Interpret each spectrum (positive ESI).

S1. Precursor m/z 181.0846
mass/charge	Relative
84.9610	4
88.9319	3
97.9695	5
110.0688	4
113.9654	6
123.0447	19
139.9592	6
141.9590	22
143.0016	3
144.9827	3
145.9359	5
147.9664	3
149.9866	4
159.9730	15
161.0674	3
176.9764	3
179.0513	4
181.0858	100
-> Reads as inorganic or metal-containing ion. This scan alone may not settle the call. RT = 3.0 min

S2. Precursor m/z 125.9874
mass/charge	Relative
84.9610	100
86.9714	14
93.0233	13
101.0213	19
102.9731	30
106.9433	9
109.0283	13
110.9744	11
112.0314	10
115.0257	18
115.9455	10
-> Reads as inorganic or metal-containing ion. This scan alone may not settle the call. RT = 3.1 min

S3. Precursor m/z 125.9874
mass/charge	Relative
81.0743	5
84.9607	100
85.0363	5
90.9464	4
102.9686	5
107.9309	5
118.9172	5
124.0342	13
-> Reads as inorganic or metal-containing ion. RT = 3.1 min

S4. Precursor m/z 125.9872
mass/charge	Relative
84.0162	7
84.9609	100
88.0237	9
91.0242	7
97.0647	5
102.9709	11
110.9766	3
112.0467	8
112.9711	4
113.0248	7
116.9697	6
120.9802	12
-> Reads as inorganic or metal-containing ion. This scan alone may not settle the call. RT = 3.1 min

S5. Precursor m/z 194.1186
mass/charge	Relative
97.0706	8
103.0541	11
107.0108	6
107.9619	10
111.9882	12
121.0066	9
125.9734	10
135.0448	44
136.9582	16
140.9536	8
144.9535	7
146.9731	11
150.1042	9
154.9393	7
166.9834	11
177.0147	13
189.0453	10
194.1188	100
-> Best ion formula, uncertain: C11H16NO2+. This scan alone may not settle the call. RT = 3.2 min

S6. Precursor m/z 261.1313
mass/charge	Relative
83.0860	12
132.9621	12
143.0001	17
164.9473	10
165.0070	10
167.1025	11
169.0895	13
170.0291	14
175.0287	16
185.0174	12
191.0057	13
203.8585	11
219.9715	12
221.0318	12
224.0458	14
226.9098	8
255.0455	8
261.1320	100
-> Best ion formula, uncertain: C10H22NaO6+. Another ion of the same compound would help confirm this. Much of the strong signal is not assigned to this ion. RT = 3.3 min

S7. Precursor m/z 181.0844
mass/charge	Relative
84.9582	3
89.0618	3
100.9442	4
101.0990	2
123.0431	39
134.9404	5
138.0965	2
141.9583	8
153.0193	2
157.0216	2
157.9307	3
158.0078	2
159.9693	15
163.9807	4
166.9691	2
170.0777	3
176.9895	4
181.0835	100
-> Reads as inorganic or metal-containing ion. This scan alone may not settle the call. RT = 3.3 min

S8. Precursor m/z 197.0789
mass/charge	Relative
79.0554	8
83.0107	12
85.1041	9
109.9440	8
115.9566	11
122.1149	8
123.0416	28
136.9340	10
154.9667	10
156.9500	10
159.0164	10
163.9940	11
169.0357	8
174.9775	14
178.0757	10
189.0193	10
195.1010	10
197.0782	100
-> Tentatively Diethyl succinate, CCOC(=O)CCC(=O)OCC (C8H14O4, [M+Na]+). RT = 3.3 min

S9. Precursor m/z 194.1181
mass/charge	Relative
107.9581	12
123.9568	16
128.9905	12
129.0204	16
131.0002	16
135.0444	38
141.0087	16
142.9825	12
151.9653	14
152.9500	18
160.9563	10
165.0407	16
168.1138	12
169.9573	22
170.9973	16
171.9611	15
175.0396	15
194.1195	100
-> Best ion formula, uncertain: C11H16NO2+. Much of the strong signal is not assigned to this ion. RT = 3.3 min

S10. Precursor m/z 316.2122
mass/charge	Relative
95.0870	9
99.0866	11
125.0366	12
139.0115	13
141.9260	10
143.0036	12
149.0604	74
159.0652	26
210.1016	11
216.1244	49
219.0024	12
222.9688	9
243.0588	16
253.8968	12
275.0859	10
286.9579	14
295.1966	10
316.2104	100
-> No confident formula. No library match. RT = 3.4 min

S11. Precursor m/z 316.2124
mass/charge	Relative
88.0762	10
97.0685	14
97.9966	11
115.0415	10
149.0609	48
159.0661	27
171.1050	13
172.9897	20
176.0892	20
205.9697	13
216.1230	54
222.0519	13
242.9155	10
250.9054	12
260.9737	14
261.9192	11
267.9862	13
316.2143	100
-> Best ion formula, uncertain: C16H30NO5+. This scan alone may not settle the call. RT = 3.4 min

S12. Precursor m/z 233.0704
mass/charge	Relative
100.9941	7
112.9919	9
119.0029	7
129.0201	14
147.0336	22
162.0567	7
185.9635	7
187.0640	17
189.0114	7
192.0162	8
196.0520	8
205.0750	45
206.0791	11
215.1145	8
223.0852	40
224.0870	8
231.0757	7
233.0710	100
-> Best ion formula, uncertain: C15H9N2O+. This scan alone may not settle the call. RT = 3.5 min

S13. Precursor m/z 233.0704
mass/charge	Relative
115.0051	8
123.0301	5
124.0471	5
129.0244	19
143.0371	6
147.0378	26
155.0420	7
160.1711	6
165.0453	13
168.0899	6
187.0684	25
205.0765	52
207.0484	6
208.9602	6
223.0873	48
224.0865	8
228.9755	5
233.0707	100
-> Likely calcium adduct ion: CaC9H16NO2Na+. RT = 3.5 min

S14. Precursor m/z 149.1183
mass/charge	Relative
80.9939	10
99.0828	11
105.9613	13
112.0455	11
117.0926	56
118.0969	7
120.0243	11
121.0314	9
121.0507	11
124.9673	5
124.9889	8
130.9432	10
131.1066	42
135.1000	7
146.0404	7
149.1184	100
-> Mass differences fit CH4O to 117.0926. No confident formula. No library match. RT = 3.5 min

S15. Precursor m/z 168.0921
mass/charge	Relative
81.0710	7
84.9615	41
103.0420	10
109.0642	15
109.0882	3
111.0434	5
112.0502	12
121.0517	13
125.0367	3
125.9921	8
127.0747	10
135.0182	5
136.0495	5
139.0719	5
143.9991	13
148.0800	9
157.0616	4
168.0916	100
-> No confident formula. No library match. RT = 3.6 min

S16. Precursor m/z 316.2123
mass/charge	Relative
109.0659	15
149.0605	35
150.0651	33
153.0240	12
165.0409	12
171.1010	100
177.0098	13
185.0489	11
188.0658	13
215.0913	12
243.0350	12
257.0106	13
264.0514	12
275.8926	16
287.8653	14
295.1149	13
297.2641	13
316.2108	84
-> No confident formula. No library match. RT = 3.6 min

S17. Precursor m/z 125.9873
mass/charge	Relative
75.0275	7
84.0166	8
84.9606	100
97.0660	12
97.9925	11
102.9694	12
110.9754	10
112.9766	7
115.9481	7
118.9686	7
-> Reads as inorganic or metal-containing ion. RT = 3.6 min

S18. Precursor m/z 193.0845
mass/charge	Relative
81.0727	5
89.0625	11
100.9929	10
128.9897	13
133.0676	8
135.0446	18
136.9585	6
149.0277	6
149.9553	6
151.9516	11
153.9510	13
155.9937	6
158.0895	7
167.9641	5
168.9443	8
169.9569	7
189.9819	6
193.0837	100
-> Reads as inorganic or metal-containing ion. This scan alone may not settle the call. RT = 3.7 min

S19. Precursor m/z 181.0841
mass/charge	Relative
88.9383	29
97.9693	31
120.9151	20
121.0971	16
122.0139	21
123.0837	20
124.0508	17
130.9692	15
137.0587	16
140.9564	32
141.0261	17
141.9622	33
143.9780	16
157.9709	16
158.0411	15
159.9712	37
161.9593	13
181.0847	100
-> Reads as inorganic or metal-containing ion. This scan alone may not settle the call. RT = 3.7 min

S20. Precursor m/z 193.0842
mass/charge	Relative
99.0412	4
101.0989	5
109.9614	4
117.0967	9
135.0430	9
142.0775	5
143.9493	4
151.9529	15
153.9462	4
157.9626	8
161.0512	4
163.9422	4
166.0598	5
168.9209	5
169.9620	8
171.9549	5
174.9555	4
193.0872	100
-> Reads as inorganic or metal-containing ion. This scan alone may not settle the call. RT = 3.7 min

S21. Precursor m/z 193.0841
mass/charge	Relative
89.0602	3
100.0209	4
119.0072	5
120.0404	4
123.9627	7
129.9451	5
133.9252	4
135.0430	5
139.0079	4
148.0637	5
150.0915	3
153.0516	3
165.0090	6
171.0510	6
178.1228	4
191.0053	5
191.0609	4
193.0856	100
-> Reads as inorganic or metal-containing ion. This scan alone may not settle the call. RT = 3.7 min

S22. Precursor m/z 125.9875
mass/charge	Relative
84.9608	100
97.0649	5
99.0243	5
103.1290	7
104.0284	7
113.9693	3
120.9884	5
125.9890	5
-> Reads as inorganic or metal-containing ion. RT = 3.7 min

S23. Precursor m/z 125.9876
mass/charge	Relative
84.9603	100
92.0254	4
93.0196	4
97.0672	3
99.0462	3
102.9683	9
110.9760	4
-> Reads as inorganic or metal-containing ion. This scan alone may not settle the call. RT = 3.7 min

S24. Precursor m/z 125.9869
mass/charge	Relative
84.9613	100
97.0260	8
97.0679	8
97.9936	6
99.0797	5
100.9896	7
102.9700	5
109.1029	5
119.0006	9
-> Reads as inorganic or metal-containing ion. RT = 3.8 min

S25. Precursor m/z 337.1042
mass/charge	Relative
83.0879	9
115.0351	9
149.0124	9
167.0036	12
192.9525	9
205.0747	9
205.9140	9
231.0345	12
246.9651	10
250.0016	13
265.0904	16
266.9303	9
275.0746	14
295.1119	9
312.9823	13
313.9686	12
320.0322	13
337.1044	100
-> No confident formula. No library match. RT = 3.8 min

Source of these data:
Acquired on: maXis 4G
Run type: blank
Dataset: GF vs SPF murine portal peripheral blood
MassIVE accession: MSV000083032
